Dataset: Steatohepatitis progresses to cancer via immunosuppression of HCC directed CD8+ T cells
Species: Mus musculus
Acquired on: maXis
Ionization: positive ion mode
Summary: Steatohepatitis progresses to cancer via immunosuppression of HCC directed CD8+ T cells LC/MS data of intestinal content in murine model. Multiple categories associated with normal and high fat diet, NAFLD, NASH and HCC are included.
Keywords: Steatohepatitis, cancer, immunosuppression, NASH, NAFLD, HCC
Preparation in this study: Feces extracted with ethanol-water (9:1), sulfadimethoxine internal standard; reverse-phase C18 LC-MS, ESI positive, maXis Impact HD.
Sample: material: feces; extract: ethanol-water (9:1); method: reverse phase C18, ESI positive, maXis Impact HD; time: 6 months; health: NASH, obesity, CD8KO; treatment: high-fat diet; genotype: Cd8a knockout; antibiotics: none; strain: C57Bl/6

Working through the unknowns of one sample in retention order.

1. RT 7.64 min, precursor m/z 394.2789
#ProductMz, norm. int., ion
394.276, 0.33, C23H40NO2S+ precursor
273.259, 0.30, C20H33+ loss of C3H7NO2S
217.195, 0.20, C16H25+ loss of C7H15NO2S
177.166, 0.16, 
163.149, 0.18, C12H19+
149.134, 0.57, C11H17+
137.134, 0.29, 
135.117, 0.25, C10H15+
123.116, 0.34, C9H15+
122.027, 1.00, C3H8NO2S+
121.101, 0.42, C9H13+
109.102, 0.44, C8H13+
95.085, 0.45, C7H11+
81.069, 0.52, C6H9+
Result: Tentatively S-geranylgeranyl-cysteine, CC(C)=CCCC(C)=CCCC(C)=CCCC(C)=CCSCC(N)C(=O)O (C23H39NO2S, [M+H]+). Estimated probability 0.57.
Structure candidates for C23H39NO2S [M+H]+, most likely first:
S-geranylgeranyl-cysteine, CC(C)=CCCC(C)=CCCC(C)=CCCC(C)=CCSCC(N)C(=O)O 0.57
CC(C)=CCCC(C)=CCC(C=C(C)CCC=C(C)C)SCC(N)C(=O)O 0.06
CC(C)=CCCC(C)=CCCC(C)=CCCC(C)=CCNC(CS)C(=O)O 0.05
CC(C)=CCCC(C)=CCCC(C)=CCCC(C)=CCOC(=O)C(N)CS 0.03
none of these 0.29

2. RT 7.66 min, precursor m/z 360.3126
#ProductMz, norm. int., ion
360.312, 1.00, C20H42NO4+ precursor
358.277, 0.06, 
343.305, 0.30, 
342.302, 0.92, C20H40NO3+ loss of H2O
341.250, 0.16, 
324.291, 0.30, C20H38NO2+ loss of 2 H2O
300.293, 0.18, 
283.285, 0.10, 
282.281, 0.58, C18H36NO+ loss of C2H6O3
270.281, 0.06, C17H36NO+ loss of C3H6O3
265.272, 0.13, 
264.271, 0.54, 
252.270, 0.06, C17H34N+ loss of C3H8O4
102.055, 0.12, C4H8NO2+
Result: The ion is C20H42NO4+. This scan alone may not settle the call. Estimated probability 0.97.

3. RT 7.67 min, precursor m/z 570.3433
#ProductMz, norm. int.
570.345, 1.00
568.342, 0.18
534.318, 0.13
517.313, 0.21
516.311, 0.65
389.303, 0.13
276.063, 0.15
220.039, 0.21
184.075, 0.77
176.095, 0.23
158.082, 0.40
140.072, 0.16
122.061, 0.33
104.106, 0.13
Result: Neutral losses: 3 H2O to 516.311. Small ions: 158.082 C7H12NO3+, 140.072 C7H10NO2+, 104.106 C5H14NO+.

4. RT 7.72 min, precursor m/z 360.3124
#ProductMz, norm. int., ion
360.312, 1.00, C20H42NO4+ precursor
358.334, 0.08, 
343.303, 0.21, 
342.302, 0.92, C20H40NO3+ loss of H2O
341.251, 0.08, 
325.297, 0.10, 
324.292, 0.29, C20H38NO2+ loss of 2 H2O
306.277, 0.05, 
300.291, 0.17, C18H38NO2+ loss of C2H4O2
283.288, 0.10, 
282.280, 0.45, C18H36NO+ loss of C2H6O3
265.256, 0.11, 
264.273, 0.34, 
102.055, 0.08, C4H8NO2+
Result: Tentatively the lipid Cer 20:0;O3 (C20H41NO4, [M+H]+). Estimated probability 0.65.

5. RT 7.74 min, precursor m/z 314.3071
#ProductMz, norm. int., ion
314.307, 1.00, C19H40NO2+ precursor
300.294, 0.13, 
298.309, 0.10, 
297.302, 0.10, 
296.297, 0.84, C19H38NO+ loss of H2O
284.295, 0.14, C18H38NO+ loss of CH2O
282.281, 0.12, C18H36NO+ loss of CH4O
270.282, 0.07, 
268.297, 0.06, 
267.287, 0.07, 
255.232, 0.06, C16H31O2+ loss of C3H9N
160.078, 0.06, 
137.132, 0.06, C10H17+ loss of C9H23NO2
109.101, 0.12, C8H13+
Result: C19H40NO2+; most likely C19H39NO2 as [M+H]+. No structure assigned. Estimated probability 0.84.

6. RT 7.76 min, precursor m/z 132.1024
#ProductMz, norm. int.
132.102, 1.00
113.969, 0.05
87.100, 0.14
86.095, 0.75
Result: Best ion formula, uncertain: C6H14NO2+. This scan alone may not settle the call.

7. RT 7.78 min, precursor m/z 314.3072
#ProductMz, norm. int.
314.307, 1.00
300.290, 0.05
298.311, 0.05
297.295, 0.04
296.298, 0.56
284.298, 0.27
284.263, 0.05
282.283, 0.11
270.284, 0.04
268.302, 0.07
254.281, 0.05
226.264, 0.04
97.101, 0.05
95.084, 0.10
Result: The ion is C19H40NO2+. This scan alone may not settle the call.

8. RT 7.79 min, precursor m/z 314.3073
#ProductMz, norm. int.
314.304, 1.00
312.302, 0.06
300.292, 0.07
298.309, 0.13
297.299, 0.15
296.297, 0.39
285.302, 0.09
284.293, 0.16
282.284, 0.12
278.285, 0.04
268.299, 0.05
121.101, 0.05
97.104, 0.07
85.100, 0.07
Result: C19H40NO2+; most likely C19H39NO2 as [M+H]+. No structure assigned.

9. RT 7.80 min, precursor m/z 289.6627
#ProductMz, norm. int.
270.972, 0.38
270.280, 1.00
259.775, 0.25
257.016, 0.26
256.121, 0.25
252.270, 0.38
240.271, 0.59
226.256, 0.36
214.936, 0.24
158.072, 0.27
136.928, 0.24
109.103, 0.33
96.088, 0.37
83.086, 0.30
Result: Small ions: 83.086 C6H11+.

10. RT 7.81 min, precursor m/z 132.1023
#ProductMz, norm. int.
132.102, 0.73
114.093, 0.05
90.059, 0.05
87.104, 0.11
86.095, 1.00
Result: The ion is C6H14NO2+. This scan alone may not settle the call.

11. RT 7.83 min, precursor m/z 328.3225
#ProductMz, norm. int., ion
328.322, 0.18, C20H42NO2+ precursor
312.256, 0.14, 
311.316, 0.31, 
310.313, 1.00, C20H40NO+ loss of H2O
292.307, 0.09, 
281.302, 0.04, 
280.299, 0.15, C19H38N+ loss of CH4O2
81.070, 0.04, C6H9+
76.038, 0.11, 
Result: C20H42NO2+; most likely C20H41NO2 as [M+H]+. No structure assigned. Estimated probability 0.82.

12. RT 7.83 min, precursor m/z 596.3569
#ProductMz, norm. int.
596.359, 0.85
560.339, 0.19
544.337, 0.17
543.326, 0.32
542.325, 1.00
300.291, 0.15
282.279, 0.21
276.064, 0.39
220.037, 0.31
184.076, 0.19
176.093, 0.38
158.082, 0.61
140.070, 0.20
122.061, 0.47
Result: Neutral losses: 3 H2O to 542.325. Small ions: 122.061 C7H8NO+. Tentative formulas, best first: C33H51NNaO7+ 0.10.

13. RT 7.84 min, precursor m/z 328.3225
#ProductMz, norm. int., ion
328.321, 0.12, C20H42NO2+ precursor
312.256, 0.08, 
311.316, 0.19, 
310.311, 1.00, C20H40NO+ loss of H2O
292.302, 0.10, C20H38N+ loss of 2 H2O
280.302, 0.09, C19H38N+ loss of CH4O2
Result: C20H42NO2+; most likely C20H41NO2 as [M+H]+. No structure assigned. Estimated probability 0.87.
Structure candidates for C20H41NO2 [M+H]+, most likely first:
N,N-Dimethylsphingosine, CCCCCCCCCCCCCC=CC(O)C(CO)N(C)C 0.14
2-(methylamino)nonadec-4-ene-1,3-diol, CCCCCCCCCCCCCCC=CC(O)C(CO)NC 0.04
none of these 0.82

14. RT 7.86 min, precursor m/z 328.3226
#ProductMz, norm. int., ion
328.324, 0.15, C20H42NO2+ precursor
326.310, 0.07, 
312.255, 0.09, 
311.313, 0.25, 
310.313, 1.00, C20H40NO+ loss of H2O
292.302, 0.09, C20H38N+ loss of 2 H2O
280.303, 0.12, 
Result: C20H42NO2+; most likely C20H41NO2 as [M+H]+. No structure assigned. Estimated probability 0.82.
Structure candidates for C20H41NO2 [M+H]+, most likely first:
N,N-Dimethylsphingosine, CCCCCCCCCCCCCC=CC(O)C(CO)N(C)C 0.10
none of these 0.90

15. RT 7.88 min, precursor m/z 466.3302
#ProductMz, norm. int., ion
466.331, 1.00, C23H49NO6P+ precursor
464.314, 0.25, 
450.300, 0.14, C22H45NO6P+ loss of CH4
448.321, 0.20, C23H47NO5P+ loss of H2O
424.291, 0.06, 
423.289, 0.31, C21H44O6P+ loss of C2H5N
328.294, 0.18, 
327.290, 0.76, C20H39O3+ loss of C3H10NO3P
313.275, 0.07, C19H37O3+ loss of C4H12NO3P
296.297, 0.09, C19H38NO+ loss of C4H11O5P
292.302, 0.12, C20H38N+ loss of C3H11O6P
173.023, 0.06, 
155.010, 0.07, C3H8O5P+
83.084, 0.06, 
Result: Probably LPE O-18:1, C23H48NO6P, as [M+H]+. Estimated probability 0.79.

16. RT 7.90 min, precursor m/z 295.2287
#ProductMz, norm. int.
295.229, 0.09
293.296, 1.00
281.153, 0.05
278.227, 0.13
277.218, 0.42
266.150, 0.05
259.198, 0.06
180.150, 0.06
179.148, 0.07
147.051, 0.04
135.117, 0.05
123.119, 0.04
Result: Best ion formula, uncertain: C18H31O3+. Some main peaks are unassigned, so the spectrum may be mixed.

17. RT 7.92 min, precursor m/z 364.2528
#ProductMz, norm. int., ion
364.255, 0.40, C18H38NO4S+ precursor
362.319, 0.19, 
362.238, 0.06, 
349.324, 0.08, 
347.307, 0.09, 
346.320, 0.05, 
313.177, 0.05, 
307.257, 0.12, 
305.295, 0.05, 
274.221, 0.08, C15H32NOS+ loss of C3H6O3
217.099, 0.05, 
126.023, 1.00, C2H8NO3S+
95.085, 0.10, C7H11+
85.102, 0.07, C6H13+
Result: [M+H]+ of C18H37NO4S; probably Tau-C16:0, CCCCCCCCCCCCCCCC(=O)NCCS(=O)(=O)O or a near isomer. Likely class: Fatty Acyls. Estimated probability 0.75.
Structure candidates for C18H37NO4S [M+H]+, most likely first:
Tau-C16:0, CCCCCCCCCCCCCCCC(=O)NCCS(=O)(=O)O 0.35
none of these 0.65

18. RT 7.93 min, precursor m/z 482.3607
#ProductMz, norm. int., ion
482.361, 0.94, C24H53NO6P+ precursor
480.345, 1.00, 
462.299, 0.06, 
340.294, 0.07, 
339.290, 0.33, C21H39O3+ loss of C3H14NO3P
313.275, 0.14, C19H37O3+ loss of C5H16NO3P
240.101, 0.07, 
184.075, 0.41, C5H15NO4P+
181.028, 0.06, 
125.000, 0.19, C2H6O4P+
104.107, 0.46, C5H14NO+
86.096, 0.08, C5H12N+
Result: Probably LPC O-16:0, C24H52NO6P, as [M+H]+. Estimated probability 0.73.

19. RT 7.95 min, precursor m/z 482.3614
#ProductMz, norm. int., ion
482.362, 0.93, C24H53NO6P+ precursor
480.345, 1.00, 
462.298, 0.06, 
340.294, 0.11, 
339.291, 0.40, C21H39O3+ loss of C3H14NO3P
313.276, 0.15, C19H37O3+ loss of C5H16NO3P
240.101, 0.10, 
184.075, 0.43, C5H15NO4P+
181.027, 0.09, C5H10O5P+
125.000, 0.20, C2H6O4P+
104.107, 0.45, C5H14NO+
86.096, 0.08, C5H12N+
Result: Probably LPC O-16:0, C24H52NO6P, as [M+H]+. Estimated probability 0.73.

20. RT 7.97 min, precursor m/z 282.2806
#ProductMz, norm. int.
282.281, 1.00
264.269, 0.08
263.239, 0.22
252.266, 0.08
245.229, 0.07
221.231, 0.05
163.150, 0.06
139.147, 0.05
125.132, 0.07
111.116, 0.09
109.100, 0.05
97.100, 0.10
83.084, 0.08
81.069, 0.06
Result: Best ion formula, uncertain: C18H36NO+. This scan alone may not settle the call.

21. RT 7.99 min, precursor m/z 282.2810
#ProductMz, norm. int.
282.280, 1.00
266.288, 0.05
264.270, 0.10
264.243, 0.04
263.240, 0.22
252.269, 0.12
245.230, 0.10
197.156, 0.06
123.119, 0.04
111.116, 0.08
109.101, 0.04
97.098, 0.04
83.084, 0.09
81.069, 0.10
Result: Best ion formula, uncertain: C18H36NO+.

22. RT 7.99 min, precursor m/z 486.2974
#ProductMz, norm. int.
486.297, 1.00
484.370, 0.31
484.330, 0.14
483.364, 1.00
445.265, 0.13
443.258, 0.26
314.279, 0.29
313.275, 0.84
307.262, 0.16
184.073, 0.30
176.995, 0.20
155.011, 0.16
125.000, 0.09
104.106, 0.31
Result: The ion is C23H46NNaO6P+. This scan alone may not settle the call.

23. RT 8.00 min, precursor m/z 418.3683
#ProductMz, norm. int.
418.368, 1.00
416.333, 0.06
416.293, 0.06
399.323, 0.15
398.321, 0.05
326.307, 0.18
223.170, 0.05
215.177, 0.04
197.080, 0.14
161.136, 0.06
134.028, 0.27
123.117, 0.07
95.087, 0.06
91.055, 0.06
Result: Best ion formula, uncertain: C27H48NO2+.

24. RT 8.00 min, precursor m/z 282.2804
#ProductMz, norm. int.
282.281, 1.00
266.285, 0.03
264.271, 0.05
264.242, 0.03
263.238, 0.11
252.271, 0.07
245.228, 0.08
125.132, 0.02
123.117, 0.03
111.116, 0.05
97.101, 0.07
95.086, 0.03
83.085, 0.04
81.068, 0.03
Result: The ion is C18H36NO+.

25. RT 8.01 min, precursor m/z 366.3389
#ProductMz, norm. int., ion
366.339, 1.00, C23H44NO2+ precursor
364.334, 0.08, 
364.251, 0.16, 
353.253, 0.07, 
347.317, 0.07, 
324.326, 0.22, C21H42NO+ loss of C2H2O
308.272, 0.08, 
307.266, 0.69, C20H35O2+ loss of C3H9N
147.116, 0.07, 
126.023, 0.32, 
123.117, 0.09, C9H15+
109.101, 0.10, C8H13+
95.084, 0.08, 
81.067, 0.07, 
Result: Best ion formula, uncertain: C23H44NO2+. Estimated probability 0.59.

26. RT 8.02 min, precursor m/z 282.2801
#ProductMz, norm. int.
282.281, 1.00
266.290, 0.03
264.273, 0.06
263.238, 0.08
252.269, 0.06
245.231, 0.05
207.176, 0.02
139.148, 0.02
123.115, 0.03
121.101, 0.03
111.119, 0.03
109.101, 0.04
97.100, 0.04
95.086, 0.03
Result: The ion is C18H36NO+.

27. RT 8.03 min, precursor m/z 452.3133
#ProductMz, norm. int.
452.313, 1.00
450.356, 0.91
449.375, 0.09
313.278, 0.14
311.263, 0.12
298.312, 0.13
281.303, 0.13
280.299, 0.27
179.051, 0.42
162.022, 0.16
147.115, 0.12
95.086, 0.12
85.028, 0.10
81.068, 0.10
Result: Best ion formula, uncertain: C22H47NO6P+. This scan alone may not settle the call.

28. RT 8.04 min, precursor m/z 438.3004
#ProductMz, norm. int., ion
438.299, 1.00, C21H45NO6P+ precursor
436.342, 0.06, 
420.236, 0.03, 
419.335, 0.03, 
419.248, 0.10, 
401.239, 0.03, 
395.247, 0.04, 
284.296, 0.11, C18H38NO+ loss of C3H7O5P
267.287, 0.07, 
266.287, 0.37, C18H36N+ loss of C3H9O6P
237.109, 0.03, 
197.081, 0.16, 
151.117, 0.03, 
85.028, 0.04, C4H5O2+
Result: Tentatively the lipid LPE O-16:1 (C21H44NO6P, [M+H]+). Estimated probability 0.58.

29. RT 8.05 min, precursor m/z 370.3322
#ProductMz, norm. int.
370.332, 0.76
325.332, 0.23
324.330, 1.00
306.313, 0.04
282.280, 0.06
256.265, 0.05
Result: The ion is C22H44NO3+. This scan alone may not settle the call.
